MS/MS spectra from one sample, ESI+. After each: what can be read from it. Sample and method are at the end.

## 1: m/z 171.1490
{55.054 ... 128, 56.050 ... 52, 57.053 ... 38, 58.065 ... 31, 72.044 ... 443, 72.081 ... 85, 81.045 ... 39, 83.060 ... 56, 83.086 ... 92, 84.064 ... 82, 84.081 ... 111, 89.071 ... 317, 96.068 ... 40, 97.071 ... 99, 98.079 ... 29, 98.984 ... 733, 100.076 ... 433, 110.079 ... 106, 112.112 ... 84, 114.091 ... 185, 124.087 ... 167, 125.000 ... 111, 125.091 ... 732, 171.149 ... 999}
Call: The ion is C9H19N2O+. A better scan would help confirm this. tR 8.9 min. Energy setting: 57.

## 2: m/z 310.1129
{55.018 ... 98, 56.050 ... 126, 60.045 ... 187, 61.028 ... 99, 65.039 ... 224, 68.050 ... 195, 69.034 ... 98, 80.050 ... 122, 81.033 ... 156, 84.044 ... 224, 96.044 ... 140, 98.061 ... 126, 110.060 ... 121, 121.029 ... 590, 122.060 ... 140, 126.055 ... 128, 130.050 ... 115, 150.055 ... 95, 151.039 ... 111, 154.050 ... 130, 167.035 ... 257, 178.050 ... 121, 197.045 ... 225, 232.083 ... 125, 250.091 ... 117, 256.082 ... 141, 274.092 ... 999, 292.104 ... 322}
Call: [M+H]+ of C11H19NO9; best candidate, uncertain: N-acetylneuraminate, CC(=O)NC1C(O)CC(O)(C(=O)O)OC1C(O)C(O)CO. Class: Organooxygen compounds. tR 8.9 min. Energy setting: 57.
Annotated peaks: 55.018: C3H3O+; 56.050: C3H6N+; 60.045: C2H6NO+; 61.028: C2H5O2+; 65.039: C5H5+; 68.050: C4H6N+; 69.034: C4H5O+; 80.050: C5H6N+; 81.033: C5H5O+; 84.044: C4H6NO+; 96.044: C5H6NO+; 98.061: C5H8NO+; 110.060: C6H8NO+; 121.029: C7H5O2+ loss of C4H15NO7; 122.060: C7H8NO+ loss of C4H12O8; 126.055: C6H8NO2+ loss of C5H12O7; 130.050: C5H8NO3+ loss of C6H12O6; 150.055: C8H8NO2+ loss of C3H12O7; 151.039: C8H7O3+ loss of C3H13NO6; 154.050: C7H8NO3+ loss of C4H12O6; 167.035: C8H7O4+ loss of C3H13NO5; 178.050: C9H8NO3+ loss of C2H12O6; 197.045: C9H9O5+ loss of C2H11NO4; 256.082: C11H14NO6+ loss of 3 H2O; 274.092: C11H16NO7+ loss of 2 H2O; 292.104: C11H18NO8+ loss of H2O
Candidates for C11H19NO9 [M+H]+, with the chance of each: N-acetylneuraminate, CC(=O)NC1C(O)CC(O)(C(=O)O)OC1C(O)C(O)CO: 0.65; Aceneuramic acid, CC(=O)NC(C(O)CC(=O)C(=O)O)C(O)C(O)C(O)CO: 0.06; none of these: 0.29

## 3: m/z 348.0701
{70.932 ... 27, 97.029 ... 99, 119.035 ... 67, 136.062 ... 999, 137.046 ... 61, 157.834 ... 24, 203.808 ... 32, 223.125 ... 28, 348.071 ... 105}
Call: [M+H]+ of C10H14N5O7P, probably adenosine 5'-monophosphate, Nc1ncnc2c1ncn2C1OC(COP(=O)(O)O)C(O)C1O. Class: Purine nucleotides. tR 8.9 min. Energy setting: 57.
Annotated peaks: 97.029: C5H5O2+; 119.035: C5H3N4+; 136.062: C5H6N5+ protonated adenine; 137.046: C5H5N4O+; 348.071: C10H15N5O7P+ (precursor)
Candidates for C10H14N5O7P [M+H]+, with the chance of each: adenosine 5'-monophosphate, Nc1ncnc2c1ncn2C1OC(COP(=O)(O)O)C(O)C1O: 0.77; 2'-Adenylic acid, Nc1ncnc2c1ncn2C1OC(CO)C(O)C1OP(=O)(O)O: 0.04; 3'-AMP, Nc1ncnc2c1ncn2C1OC(CO)C(OP(=O)(O)O)C1O: 0.03; none of these: 0.16

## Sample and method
Sample origin: Homo sapiens; Rickettsia parkeri
MS platform: Thermo Q Exactive HF hybrid Orbitrap
Study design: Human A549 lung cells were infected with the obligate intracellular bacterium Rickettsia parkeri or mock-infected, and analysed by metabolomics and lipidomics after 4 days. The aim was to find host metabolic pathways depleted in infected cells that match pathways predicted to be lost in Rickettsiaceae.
Material: A549 cells
Treatment: Rickettsia parkeri infection
Strain: A549
Time: 4 days
Sample metadata: genotype: Rickettsia parkeri & human
Project: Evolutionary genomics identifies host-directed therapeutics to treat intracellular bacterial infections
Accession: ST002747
